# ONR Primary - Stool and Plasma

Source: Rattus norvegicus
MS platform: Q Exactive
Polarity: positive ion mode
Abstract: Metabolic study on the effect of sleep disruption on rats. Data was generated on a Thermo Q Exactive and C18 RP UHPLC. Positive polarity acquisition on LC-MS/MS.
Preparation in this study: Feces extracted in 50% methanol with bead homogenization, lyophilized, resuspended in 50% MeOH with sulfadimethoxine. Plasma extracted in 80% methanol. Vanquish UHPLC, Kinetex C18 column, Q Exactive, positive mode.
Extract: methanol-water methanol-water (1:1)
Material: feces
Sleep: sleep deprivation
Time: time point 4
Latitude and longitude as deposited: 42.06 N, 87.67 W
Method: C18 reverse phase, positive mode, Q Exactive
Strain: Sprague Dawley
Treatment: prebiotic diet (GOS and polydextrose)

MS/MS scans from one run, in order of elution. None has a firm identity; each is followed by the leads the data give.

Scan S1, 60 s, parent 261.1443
84.0451 254 C4H6NO+
84.0816 214 C5H10N+
86.0971 999 C5H12N+
110.8904 62
120.9217 69
121.0484 75
129.1024 137 C6H13N2O+
130.0502 102 C5H8NO3+
130.0867 106 C6H12NO2+
132.1019 589 C6H14NO2+
143.8206 83
147.0328 73
147.1134 139 C6H15N2O2+
198.1131 91 C10H16NO3+ (CH5NO2 lost)
Annotation?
Tentatively gamma-Glutamylleucine, CC(C)CC(NC(=O)CCC(N)C(=O)O)C(=O)O or a related isomer (C11H20N2O5, [M+H]+). (p = 0.55).
Structure candidates for C11H20N2O5 [M+H]+, most likely first: 55% gamma-Glutamylleucine, CC(C)CC(NC(=O)CCC(N)C(=O)O)C(=O)O; 15% gamma-Glu-Ile, CCC(C)C(NC(=O)CCC(N)C(=O)O)C(=O)O; 8% 2-[[(4S)-4-amino-4-carboxybutanoyl]amino]hexanoic acid, CCCCC(NC(=O)CCC(N)C(=O)O)C(=O)O; 22% not listed

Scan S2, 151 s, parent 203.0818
112.1127 126
126.0554 52 C6H8NO2+ (C5H3N lost)
129.1389 122
130.0656 109 C9H8N+ (C2H3NO2 lost)
157.0762 999 C10H9N2+ (CH2O2 lost)
158.0794 64
203.0817 848 C11H11N2O2+ precursor
What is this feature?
C11H11N2O2+; most likely C11H10N2O2 as [M+H]+. No structure assigned. (p = 0.85)

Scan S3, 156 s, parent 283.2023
56.0545 147
70.0660 250 C4H8N+
73.9143 142
82.0615 145
82.0658 878 C5H8N+
84.0815 999 C5H10N+
86.0974 145 C5H12N+
91.0452 142
130.0867 300 C6H12NO2+
136.0759 765 C8H10NO+
237.1966 451 C14H25N2O+ (CH2O2 lost)
283.2028 662 C15H27N2O3+ precursor
What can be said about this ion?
The ion is C15H27N2O3+. Class: Carboxylic acids and derivatives. A better scan would help confirm this. (p = 0.91)

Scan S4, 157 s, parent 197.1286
67.0550 150 C5H7+
109.1016 222 C8H13+ (C2H4N2O2 lost)
137.0962 999 C9H13O+ (CH4N2O lost)
154.1228 332 C9H16NO+ (HNCO lost)
197.1293 165 C10H17N2O2+ precursor
Annotation?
C10H17N2O2+; most likely C10H16N2O2 as [M+H]+. No structure assigned. (p = 0.82)

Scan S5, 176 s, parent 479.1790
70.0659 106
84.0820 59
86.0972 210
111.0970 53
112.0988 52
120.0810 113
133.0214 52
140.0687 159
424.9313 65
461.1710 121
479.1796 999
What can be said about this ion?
Fragments with one fitting formula: 120.0810 C8H10N+, 86.0972 C5H12N+.

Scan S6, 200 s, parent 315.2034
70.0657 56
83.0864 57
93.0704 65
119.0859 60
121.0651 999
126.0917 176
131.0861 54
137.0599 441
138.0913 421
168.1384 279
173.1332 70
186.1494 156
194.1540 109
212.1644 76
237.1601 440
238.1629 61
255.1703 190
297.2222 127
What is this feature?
Fragments with one fitting formula: 173.1332 C13H17+, 168.1384 C10H18NO+, 138.0913 C8H12NO+, 131.0861 C10H11+, 126.0917 C7H12NO+, 121.0651 C8H9O+, 119.0859 C9H11+, 93.0704 C7H9+, 70.0657 C4H8N+.

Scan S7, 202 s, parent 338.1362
50.0661 35
50.9524 36
84.0816 44 C5H10N+
124.0762 50 C7H10NO+
164.0706 276 C9H10NO2+
182.0813 145 C9H12NO3+
225.2238 41
338.1363 999 C18H21NNaO4+ precursor
Annotation?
Tentative composition C18H21NNaO4+. (p = 0.69)

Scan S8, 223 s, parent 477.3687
72.0813 340 C4H10N+
81.0705 111 C6H9+
84.0452 83 C4H6NO+
91.0544 70 C7H7+
95.0862 179 C7H11+
109.1016 164 C8H13+
123.0812 76 C8H11O+
126.0916 135 C7H12NO+
130.0504 283 C5H8NO3+
145.1012 106 C11H13+
147.1172 90 C11H15+
157.1013 151 C12H13+
169.1013 81 C13H13+
209.1348 76
253.1949 125 C19H25+
335.2363 120
460.3440 446 C28H46NO4+ (NH3 lost)
477.3713 999 C28H49N2O4+ precursor
Identity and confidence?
C28H49N2O4+; most likely C28H48N2O4 as [M+H]+. No structure assigned. (p = 0.81).
Structure candidates for C28H48N2O4 [M+H]+, most likely first: 11% CC(CCC(=O)NCCCCN)C1CCC2C3C(=O)C(O)C4CC(O)CCC4(C)C3CCC12C (in silico); 3% CC(CCC(=O)NCCCCN)C1CCC2C3C(=O)CC4CC(O)CCC4(C)C3CC(O)C12C (in silico); 86% not listed

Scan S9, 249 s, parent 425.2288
81.0704 82 C6H9+
95.0862 79 C7H11+
107.0860 51 C8H11+
109.1019 85 C8H13+
119.0859 107 C9H11+
121.1013 70 C9H13+
135.0811 67 C9H11O+
135.1180 73 C10H15+
143.0858 55 C11H11+
145.1011 79 C11H13+
147.1170 55 C11H15+
157.1010 94 C12H13+
159.1172 105 C12H15+
185.1320 73 C14H17+
201.1643 52 C15H21+
211.1494 54 C16H19+
407.2978 64
425.2285 999 C24H34NaO5+ precursor
Best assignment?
Tentatively Gamabufotalin, CC12CCC(O)CC1CCC1C2C(O)CC2(C)C(c3ccc(=O)oc3)CCC12O or a related isomer (C24H34O5, [M+Na]+). Class: Steroids and steroid derivatives. A better scan would help confirm this. (p = 0.54).
Structure candidates for C24H34O5 [M+Na]+, most likely first: 19% Gamabufotalin, CC12CCC(O)CC1CCC1C2C(O)CC2(C)C(c3ccc(=O)oc3)CCC12O; 11% Telocinobufagin, CC12CCC(O)CC1(O)CCC1C2CCC2(C)C(c3ccc(=O)oc3)CCC12O; 7% 19-Hydroxybufalin, CC12CCC3C(CCC4CC(O)CCC43CO)C1(O)CCC2c1ccc(=O)oc1; 6% 12alpha-hydroxybufalin, CC12CCC(O)CC1CCC1C2CC(O)C2(C)C(c3ccc(=O)oc3)CCC12O; 5% CC12CCC(O)CC1CCC1C2C(O)CC2(C)C(c3ccc(=O)oc3)CC(O)C12; 52% not listed

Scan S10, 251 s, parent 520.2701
72.0814 285 C4H10N+
113.1077 415
131.1189 427
148.0041 999
163.1493 207 C12H19+
345.2381 259
483.3633 253
502.2590 751 C26H41NNaO5S+ (H2O lost)
505.5322 290
Which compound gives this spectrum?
Tentative composition C26H43NNaO6S+. (p = 0.72)

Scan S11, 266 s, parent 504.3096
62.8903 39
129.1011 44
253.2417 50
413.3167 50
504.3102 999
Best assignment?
Tentative composition C27H47NNaO4S+. This ion alone may not settle the call.

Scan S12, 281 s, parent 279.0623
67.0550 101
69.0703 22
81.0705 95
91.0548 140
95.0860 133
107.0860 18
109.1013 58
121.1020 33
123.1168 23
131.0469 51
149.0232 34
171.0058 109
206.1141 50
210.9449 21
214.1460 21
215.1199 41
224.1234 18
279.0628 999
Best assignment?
Fragments with one fitting formula: 123.1168 C9H15+, 121.1020 C9H13+, 109.1013 C8H13+, 107.0860 C8H11+, 95.0860 C7H11+, 91.0548 C7H7+, 81.0705 C6H9+, 69.0703 C5H9+, 67.0550 C5H7+. Formula candidates: C10H16O7P+ 0.43.

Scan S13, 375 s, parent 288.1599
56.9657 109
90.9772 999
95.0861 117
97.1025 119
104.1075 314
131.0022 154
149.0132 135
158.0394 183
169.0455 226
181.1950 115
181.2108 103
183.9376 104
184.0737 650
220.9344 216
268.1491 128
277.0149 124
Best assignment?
Fragments with one fitting formula: 104.1075 C5H14NO+, 95.0861 C7H11+.

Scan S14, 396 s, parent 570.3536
86.0968 159 C5H12N+
104.1075 999 C5H14NO+
140.0683 170 C5H11NNaO2+
142.9393 103
144.1841 72
146.9819 197 C2H5NaO4P+
160.9368 68
511.2807 395 C25H45NaO7P+ (C3H9N lost)
541.2086 85
Identity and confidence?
A weak lead: LPC 20:2, C28H54NO7P, [M+Na]+. (p = 0.52)
